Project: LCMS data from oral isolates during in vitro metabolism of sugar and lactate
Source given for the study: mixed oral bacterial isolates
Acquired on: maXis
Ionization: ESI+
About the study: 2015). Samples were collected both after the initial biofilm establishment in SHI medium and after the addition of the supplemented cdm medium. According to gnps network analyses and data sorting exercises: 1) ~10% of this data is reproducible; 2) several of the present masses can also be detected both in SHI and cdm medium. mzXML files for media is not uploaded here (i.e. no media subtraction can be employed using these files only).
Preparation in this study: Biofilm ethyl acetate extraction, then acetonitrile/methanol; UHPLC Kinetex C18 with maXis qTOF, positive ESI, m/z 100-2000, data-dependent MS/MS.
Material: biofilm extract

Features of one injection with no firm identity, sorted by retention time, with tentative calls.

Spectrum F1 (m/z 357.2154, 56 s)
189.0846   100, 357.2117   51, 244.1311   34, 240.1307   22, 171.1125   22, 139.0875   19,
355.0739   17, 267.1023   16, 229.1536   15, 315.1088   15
Unknown.

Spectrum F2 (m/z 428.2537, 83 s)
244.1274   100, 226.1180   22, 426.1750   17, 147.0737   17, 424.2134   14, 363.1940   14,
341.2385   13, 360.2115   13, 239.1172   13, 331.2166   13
Ion C19H34N5O6+, likely [M+H]+ of C19H33N5O6; structure open. Class: Polypeptides. This scan alone may not settle the call.
Possible structures for C19H33N5O6 [M+H]+ (probability): CCC(C)C(NC(=O)C(C)N)C(=O)N1CCCC1C(=O)NC(CCC(N)=O)C(=O)O (in silico): 0.11; CC(C)CC(NC(=O)C(C)N)C(=O)N1CCCC1C(=O)NC(CCC(N)=O)C(=O)O (in silico): 0.07; something else: 0.82
Peak formulas, by exact mass: 360.2115 C16H30N3O6+; 226.1180 C10H16N3O3+

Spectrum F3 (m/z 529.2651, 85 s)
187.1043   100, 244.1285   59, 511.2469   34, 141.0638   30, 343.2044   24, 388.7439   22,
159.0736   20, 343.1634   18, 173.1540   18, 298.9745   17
Neutral losses: H2O to 511.2469.

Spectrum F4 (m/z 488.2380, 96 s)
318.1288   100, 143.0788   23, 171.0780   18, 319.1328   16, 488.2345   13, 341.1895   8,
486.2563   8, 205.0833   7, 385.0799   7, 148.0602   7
[M+H]+ of C24H33N5O4S; a weak lead is Cc1ncsc1-c1ccc(CNC(=O)C2CC(O)CN2C(=O)C(NC(=O)CN)C(C)(C)C)cc1 or something close to it. This scan alone may not settle the call.
Possible structures for C24H33N5O4S [M+H]+ (probability): Cc1ncsc1-c1ccc(CNC(=O)C2CC(O)CN2C(=O)C(NC(=O)CN)C(C)(C)C)cc1: 0.65; something else: 0.35

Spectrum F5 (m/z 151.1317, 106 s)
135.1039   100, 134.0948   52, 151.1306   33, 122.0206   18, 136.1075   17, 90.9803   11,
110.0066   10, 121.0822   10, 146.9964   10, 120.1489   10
Unknown.

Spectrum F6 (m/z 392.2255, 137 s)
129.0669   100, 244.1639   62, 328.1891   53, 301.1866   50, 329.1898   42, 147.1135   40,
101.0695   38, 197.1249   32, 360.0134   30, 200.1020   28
By mass alone: 101.0695 C4H9N2O+.

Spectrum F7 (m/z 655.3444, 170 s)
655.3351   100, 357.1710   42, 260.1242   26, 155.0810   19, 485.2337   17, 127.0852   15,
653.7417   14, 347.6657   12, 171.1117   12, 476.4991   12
Unknown.

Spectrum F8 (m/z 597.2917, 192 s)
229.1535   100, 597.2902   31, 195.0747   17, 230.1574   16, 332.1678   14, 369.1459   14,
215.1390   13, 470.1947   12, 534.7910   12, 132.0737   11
Not annotated.

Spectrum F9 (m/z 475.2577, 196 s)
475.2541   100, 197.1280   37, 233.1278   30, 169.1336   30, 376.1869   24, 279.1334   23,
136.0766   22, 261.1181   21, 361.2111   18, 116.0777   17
Ion C24H35N4O6+, likely [M+H]+ of C24H34N4O6; structure open. This scan alone may not settle the call.
Possible structures for C24H34N4O6 [M+H]+ (probability): CC(C)C(N)C(=O)N1CCCC1C(=O)NC(Cc1ccc(O)cc1)C(=O)N1CCCC1C(=O)O (in silico): 0.15; something else: 0.85
Peak formulas, by exact mass: 475.2541 precursor; 376.1869 C19H26N3O5+; 279.1334 C14H19N2O4+; 261.1181 C9H17N4O5+; 233.1278 C13H17N2O2+; 197.1280 C10H17N2O2+; 169.1336 C9H17N2O+; 136.0766 C8H10NO+

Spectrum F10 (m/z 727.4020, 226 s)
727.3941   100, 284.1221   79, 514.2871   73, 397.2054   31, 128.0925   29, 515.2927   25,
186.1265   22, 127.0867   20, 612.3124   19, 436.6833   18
Unknown.

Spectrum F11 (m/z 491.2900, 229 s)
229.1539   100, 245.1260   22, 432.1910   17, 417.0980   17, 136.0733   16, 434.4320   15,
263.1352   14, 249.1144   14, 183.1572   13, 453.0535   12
Best ion formula, uncertain: C25H39N4O6+.
Possible structures for C25H38N4O6 [M+H]+ (probability): tyrosyl-l-valyl-l-prolyl-l-leucine, CC(C)CC(NC(=O)C1CCCN1C(=O)C(NC(=O)C(N)Cc1ccc(O)cc1)C(C)C)C(=O)O: 0.20; something else: 0.80
Peak formulas, by exact mass: 263.1352 C9H19N4O5+; 229.1539 C11H21N2O3+

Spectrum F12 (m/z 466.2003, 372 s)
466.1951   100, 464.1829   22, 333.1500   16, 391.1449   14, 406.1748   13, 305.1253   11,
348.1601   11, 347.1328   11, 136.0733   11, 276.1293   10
Best ion formula, uncertain: C26H24N7O2+.
Peak formulas, by exact mass: 466.1951 precursor; 406.1748 C24H20N7+; 305.1253 C19H17N2O2+

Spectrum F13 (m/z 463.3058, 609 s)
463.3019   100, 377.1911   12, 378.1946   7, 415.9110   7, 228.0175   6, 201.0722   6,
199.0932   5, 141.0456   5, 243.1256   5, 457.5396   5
Unassigned.

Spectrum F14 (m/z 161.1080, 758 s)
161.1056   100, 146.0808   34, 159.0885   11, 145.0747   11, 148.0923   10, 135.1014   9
Best ion formula, uncertain: C10H13N2+. This spectrum alone may not be enough to confirm it.

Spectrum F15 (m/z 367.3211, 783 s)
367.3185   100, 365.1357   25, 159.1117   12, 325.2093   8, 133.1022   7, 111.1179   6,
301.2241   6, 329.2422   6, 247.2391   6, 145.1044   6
By mass alone: 111.1179 C8H15+.

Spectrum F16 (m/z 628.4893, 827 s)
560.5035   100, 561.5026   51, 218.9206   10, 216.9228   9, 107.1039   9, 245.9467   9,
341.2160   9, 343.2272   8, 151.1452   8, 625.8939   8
Unassigned.

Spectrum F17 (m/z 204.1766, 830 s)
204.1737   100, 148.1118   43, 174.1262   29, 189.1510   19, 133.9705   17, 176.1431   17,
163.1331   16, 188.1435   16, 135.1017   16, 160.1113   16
Best ion formula, uncertain: C14H22N+.
Peak formulas, by exact mass: 204.1737 precursor; 188.1435 C13H18N+; 176.1431 C12H18N+; 174.1262 C12H16N+; 160.1113 C11H14N+; 148.1118 C10H14N+

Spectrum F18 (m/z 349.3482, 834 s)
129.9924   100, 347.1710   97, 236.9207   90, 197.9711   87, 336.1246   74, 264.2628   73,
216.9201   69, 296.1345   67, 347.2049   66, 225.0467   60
Best ion formula, uncertain: C24H45O+. Another ion of the same compound would help confirm this.
